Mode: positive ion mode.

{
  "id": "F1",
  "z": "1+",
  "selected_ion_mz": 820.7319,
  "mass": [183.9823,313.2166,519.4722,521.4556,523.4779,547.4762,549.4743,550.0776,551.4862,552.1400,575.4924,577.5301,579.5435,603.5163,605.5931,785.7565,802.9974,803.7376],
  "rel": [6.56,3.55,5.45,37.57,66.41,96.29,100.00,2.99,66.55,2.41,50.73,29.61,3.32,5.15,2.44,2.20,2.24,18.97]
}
The ion is C51H98NO6+. RT = 66.9 min

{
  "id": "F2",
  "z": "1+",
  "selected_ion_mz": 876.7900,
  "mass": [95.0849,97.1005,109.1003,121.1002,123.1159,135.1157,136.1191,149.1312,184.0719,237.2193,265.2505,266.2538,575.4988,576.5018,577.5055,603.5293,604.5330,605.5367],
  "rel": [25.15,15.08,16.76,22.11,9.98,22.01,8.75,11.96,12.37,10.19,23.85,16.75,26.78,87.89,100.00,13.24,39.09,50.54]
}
Small ions: 149.1312 C11H17+, 135.1157 C10H15+, 123.1159 C9H15+, 121.1002 C9H13+, 109.1003 C8H13+, 97.1005 C7H13+, 95.0849 C7H11+. No confident formula. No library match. RT = 67.4 min

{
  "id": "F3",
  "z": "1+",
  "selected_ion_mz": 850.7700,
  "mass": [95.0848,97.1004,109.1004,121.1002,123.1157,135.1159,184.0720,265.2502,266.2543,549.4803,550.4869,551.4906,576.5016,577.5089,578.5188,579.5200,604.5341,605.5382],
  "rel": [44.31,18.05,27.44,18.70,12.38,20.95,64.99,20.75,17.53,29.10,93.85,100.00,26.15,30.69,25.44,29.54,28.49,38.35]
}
Small ions: 135.1159 C10H15+, 123.1157 C9H15+, 121.1002 C9H13+, 109.1004 C8H13+, 97.1004 C7H13+, 95.0848 C7H11+. No confident formula. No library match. RT = 67.4 min

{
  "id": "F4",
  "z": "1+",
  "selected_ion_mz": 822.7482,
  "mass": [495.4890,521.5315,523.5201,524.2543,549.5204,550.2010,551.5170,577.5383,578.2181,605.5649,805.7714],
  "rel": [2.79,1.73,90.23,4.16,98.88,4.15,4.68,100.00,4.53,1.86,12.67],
  "assignment": ["","","","","C36H69O3+","","","","","",""]
}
The ion is C51H100NO6+. Class: Glycerolipids. A better scan would help confirm this. (p = 0.98). RT = 67.5 min

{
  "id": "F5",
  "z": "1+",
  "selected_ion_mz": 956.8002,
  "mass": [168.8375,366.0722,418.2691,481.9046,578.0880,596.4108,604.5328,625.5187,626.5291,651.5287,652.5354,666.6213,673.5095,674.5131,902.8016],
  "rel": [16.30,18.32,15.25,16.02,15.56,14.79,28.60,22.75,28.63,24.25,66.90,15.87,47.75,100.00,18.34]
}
Ion formula probably C63H106NO5+. A better scan would help confirm this. RT = 67.5 min

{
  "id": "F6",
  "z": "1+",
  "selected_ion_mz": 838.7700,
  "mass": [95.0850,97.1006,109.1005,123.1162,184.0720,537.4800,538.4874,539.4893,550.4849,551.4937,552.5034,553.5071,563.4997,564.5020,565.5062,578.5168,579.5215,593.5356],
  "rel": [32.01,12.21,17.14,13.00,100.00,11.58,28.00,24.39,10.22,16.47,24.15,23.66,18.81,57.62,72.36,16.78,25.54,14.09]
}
Small ions: 123.1162 C9H15+, 109.1005 C8H13+, 97.1006 C7H13+, 95.0850 C7H11+. No confident formula. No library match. RT = 68.6 min

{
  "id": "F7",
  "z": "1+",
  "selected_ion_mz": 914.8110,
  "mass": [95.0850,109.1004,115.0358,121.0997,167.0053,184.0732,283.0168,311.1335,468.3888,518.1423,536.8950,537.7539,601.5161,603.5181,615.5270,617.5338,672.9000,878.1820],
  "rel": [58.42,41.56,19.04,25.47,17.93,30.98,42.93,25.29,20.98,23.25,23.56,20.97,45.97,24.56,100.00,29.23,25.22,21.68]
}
Small ions: 121.0997 C9H13+, 109.1004 C8H13+, 95.0850 C7H11+. No confident formula. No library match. RT = 68.6 min

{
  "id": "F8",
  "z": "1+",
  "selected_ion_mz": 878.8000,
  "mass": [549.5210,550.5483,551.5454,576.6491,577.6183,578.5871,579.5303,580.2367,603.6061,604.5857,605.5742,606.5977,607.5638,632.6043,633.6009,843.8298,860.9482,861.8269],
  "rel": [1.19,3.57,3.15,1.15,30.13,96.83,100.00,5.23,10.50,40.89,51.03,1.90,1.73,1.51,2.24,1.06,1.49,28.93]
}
Ion formula probably C55H106NO6+. The selected precursor is its M+2 isotope peak. RT = 68.8 min

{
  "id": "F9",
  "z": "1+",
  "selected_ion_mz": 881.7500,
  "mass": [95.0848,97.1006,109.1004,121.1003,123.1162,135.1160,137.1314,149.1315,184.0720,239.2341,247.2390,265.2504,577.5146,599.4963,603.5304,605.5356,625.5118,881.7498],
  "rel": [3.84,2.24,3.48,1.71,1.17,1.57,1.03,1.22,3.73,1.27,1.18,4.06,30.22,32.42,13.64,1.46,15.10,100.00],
  "assignment": ["C7H11+","C7H13+","C8H13+","C9H13+","","C10H15+","","","C9H12O4+•","","","C18H33O+","","C37H68NaO4+","C39H71O4+","","C39H70NaO4+","C55H102NaO6+ (precursor)"]
}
Ion C55H102NaO6+, likely [M+Na]+ of C55H102O6; structure open. (p = 0.86). RT = 68.9 min

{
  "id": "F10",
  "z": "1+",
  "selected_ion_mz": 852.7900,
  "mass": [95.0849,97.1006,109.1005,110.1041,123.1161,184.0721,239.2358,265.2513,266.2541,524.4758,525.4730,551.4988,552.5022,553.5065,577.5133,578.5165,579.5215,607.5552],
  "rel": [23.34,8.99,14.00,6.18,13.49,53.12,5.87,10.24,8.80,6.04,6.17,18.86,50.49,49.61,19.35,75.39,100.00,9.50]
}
Small ions: 123.1161 C9H15+, 109.1005 C8H13+, 97.1006 C7H13+, 95.0849 C7H11+. No confident formula. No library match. RT = 69.0 min

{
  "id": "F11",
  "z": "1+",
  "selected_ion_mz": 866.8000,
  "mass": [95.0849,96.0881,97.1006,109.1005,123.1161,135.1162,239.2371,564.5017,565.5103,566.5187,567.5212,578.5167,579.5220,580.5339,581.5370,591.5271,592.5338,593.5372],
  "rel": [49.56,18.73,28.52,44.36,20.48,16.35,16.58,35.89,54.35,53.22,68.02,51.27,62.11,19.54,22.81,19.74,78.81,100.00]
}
Small ions: 135.1162 C10H15+, 123.1161 C9H15+, 109.1005 C8H13+, 97.1006 C7H13+, 95.0849 C7H11+. No confident formula. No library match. RT = 70.0 min

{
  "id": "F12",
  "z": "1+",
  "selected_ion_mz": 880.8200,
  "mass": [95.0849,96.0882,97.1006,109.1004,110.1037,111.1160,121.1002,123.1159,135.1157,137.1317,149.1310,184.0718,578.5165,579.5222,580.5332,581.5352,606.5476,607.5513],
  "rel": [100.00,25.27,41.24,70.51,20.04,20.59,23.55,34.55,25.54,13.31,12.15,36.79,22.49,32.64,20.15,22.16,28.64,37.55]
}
Small ions: 149.1310 C11H17+, 137.1317 C10H17+, 135.1157 C10H15+, 123.1159 C9H15+, 121.1002 C9H13+, 111.1160 C8H15+, 109.1004 C8H13+, 97.1006 C7H13+, 95.0849 C7H11+. No confident formula. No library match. RT = 70.4 min

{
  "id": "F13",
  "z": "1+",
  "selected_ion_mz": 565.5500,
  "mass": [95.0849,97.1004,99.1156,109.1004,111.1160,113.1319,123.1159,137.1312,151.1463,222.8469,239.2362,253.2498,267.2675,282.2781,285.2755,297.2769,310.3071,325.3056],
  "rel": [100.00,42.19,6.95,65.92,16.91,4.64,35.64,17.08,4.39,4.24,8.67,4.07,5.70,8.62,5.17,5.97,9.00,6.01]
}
Tentative formulas, best first: C37H73O3+ (score 0.70, explains 67%). If right, neutral C37H72O3, [M+H]+. Assuming C37H73O3+: fragments: 297.2769 C19H37O2+, 253.2498 C17H33O+, 239.2362 C16H31O+, 151.1463 C11H19+, 137.1312 C10H17+, 123.1159 C9H15+, 113.1319 C8H17+, 111.1160 C8H15+, 109.1004 C8H13+, 99.1156 C7H15+, 97.1004 C7H13+, 95.0849 C7H11+. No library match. RT = 70.7 min

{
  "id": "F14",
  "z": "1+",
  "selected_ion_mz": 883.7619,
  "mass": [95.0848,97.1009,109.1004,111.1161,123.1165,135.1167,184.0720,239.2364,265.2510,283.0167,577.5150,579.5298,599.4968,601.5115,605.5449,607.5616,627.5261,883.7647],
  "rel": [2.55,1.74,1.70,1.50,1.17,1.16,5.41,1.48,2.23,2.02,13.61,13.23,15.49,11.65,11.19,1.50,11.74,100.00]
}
Small ions: 123.1165 C9H15+, 111.1161 C8H15+, 109.1004 C8H13+, 97.1009 C7H13+, 95.0848 C7H11+. No confident formula. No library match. RT = 71.0 min

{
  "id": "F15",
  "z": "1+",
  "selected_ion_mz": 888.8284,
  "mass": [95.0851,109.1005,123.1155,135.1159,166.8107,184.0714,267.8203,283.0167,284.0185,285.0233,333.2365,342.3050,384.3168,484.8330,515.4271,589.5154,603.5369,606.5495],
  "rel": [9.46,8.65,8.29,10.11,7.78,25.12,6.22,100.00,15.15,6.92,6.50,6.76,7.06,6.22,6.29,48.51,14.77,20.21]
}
Ion formula probably C57H110NO5+. A better scan would help confirm this. RT = 71.0 min

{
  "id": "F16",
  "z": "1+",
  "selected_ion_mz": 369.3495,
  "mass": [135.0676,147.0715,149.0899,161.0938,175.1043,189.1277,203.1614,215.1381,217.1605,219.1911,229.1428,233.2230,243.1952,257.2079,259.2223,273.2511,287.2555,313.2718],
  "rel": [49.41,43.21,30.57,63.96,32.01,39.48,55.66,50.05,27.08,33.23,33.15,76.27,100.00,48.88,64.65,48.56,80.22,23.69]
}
The ion is C27H45+. A better scan would help confirm this. Some main peaks are unassigned, so the spectrum may be mixed. RT = 72.1 min

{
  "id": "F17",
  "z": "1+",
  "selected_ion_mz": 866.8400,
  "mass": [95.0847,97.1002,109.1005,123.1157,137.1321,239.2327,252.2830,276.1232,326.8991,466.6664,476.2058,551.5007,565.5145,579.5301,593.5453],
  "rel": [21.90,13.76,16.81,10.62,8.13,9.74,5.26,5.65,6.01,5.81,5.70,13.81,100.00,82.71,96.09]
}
Small ions: 137.1321 C10H17+, 123.1157 C9H15+, 109.1005 C8H13+, 97.1002 C7H13+, 95.0847 C7H11+. No confident formula. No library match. RT = 72.6 min

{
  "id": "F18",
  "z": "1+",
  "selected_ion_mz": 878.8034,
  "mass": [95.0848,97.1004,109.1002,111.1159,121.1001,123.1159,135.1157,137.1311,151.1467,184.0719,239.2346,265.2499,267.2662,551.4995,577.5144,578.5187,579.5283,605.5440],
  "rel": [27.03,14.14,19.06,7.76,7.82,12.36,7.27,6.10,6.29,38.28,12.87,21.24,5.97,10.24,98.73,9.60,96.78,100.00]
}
Small ions: 151.1467 C11H19+, 137.1311 C10H17+, 135.1157 C10H15+, 123.1159 C9H15+, 121.1001 C9H13+, 111.1159 C8H15+, 109.1002 C8H13+, 97.1004 C7H13+, 95.0848 C7H11+. No confident formula. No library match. RT = 72.9 min

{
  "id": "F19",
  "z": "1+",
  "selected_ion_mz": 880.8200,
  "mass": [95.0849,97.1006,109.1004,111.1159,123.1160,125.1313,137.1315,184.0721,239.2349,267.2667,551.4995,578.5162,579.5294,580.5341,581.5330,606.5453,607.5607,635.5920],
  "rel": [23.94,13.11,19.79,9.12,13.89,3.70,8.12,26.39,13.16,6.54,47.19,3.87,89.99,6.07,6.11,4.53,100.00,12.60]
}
Small ions: 137.1315 C10H17+, 123.1160 C9H15+, 111.1159 C8H15+, 109.1004 C8H13+, 97.1006 C7H13+, 95.0849 C7H11+. No confident formula. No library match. RT = 73.0 min

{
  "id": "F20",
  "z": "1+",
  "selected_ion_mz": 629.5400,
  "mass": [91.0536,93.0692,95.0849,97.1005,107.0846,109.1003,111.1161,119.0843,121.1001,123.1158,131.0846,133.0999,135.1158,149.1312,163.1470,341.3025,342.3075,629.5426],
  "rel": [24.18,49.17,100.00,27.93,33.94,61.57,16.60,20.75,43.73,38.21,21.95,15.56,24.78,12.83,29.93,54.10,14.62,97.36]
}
Small ions: 163.1470 C12H19+, 149.1312 C11H17+, 135.1158 C10H15+, 133.0999 C10H13+, 131.0846 C10H11+, 123.1158 C9H15+, 121.1001 C9H13+, 119.0843 C9H11+, 111.1161 C8H15+, 109.1003 C8H13+, 107.0846 C8H11+, 97.1005 C7H13+, 95.0849 C7H11+, 93.0692 C7H9+, 91.0536 C7H7+. Tentative formulas, best first: C36H73N2O6+ (score 0.47, explains 93%). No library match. RT = 80.0 min

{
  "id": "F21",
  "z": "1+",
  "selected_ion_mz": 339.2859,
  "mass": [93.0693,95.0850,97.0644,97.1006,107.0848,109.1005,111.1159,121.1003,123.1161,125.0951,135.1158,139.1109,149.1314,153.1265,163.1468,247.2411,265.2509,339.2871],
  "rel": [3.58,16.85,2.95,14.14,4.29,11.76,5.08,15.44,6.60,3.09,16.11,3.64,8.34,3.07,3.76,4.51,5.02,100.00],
  "assignment": ["C7H9+","C7H11+","C6H9O+","C7H13+","C8H11+","C8H13+","C8H15+","C9H13+","C9H15+","C8H13O+","C10H15+","C9H15O+","C11H17+","C10H17O+","C12H19+","C18H31+ loss of C3H8O3","C18H33O+ loss of C3H6O2","C21H39O3+ (precursor)"]
}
Ion C21H39O3+, likely [M+H-H2O]+ of C21H40O4; structure open. (p = 0.83). RT = 82.4 min

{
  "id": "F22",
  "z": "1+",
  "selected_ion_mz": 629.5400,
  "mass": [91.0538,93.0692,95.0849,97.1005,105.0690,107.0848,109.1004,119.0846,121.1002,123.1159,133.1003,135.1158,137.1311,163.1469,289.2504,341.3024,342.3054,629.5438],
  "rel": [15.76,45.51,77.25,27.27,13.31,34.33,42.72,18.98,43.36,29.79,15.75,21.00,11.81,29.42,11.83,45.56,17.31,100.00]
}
Small ions: 163.1469 C12H19+, 137.1311 C10H17+, 135.1158 C10H15+, 133.1003 C10H13+, 123.1159 C9H15+, 121.1002 C9H13+, 119.0846 C9H11+, 109.1004 C8H13+, 107.0848 C8H11+, 105.0690 C8H9+, 97.1005 C7H13+, 95.0849 C7H11+, 93.0692 C7H9+, 91.0538 C7H7+. Tentative formulas, best first: C36H73N2O6+ (score 0.48, explains 96%). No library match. RT = 84.3 min

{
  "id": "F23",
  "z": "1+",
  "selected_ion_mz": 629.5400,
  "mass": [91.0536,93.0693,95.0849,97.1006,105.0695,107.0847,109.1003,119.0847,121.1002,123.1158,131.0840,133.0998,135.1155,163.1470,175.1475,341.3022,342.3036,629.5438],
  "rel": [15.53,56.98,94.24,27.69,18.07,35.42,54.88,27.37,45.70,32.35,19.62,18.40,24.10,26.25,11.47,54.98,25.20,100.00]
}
Small ions: 163.1470 C12H19+, 135.1155 C10H15+, 133.0998 C10H13+, 131.0840 C10H11+, 123.1158 C9H15+, 121.1002 C9H13+, 119.0847 C9H11+, 109.1003 C8H13+, 107.0847 C8H11+, 105.0695 C8H9+, 97.1006 C7H13+, 95.0849 C7H11+, 93.0693 C7H9+, 91.0536 C7H7+. Tentative formulas, best first: C36H73N2O6+ (score 0.42, explains 89%). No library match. RT = 89.7 min

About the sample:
Species: Homo sapiens
Acquired on: LTQ Orbitrap Velos
Preparation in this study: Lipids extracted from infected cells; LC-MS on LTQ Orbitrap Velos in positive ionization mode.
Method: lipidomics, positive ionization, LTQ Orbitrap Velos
Material: cells
Time: 24 h post-infection
Strain: 2B4
Dose: MOI 5
Treatment: icSARS-CoV delta ORF6 mutant infection
Study: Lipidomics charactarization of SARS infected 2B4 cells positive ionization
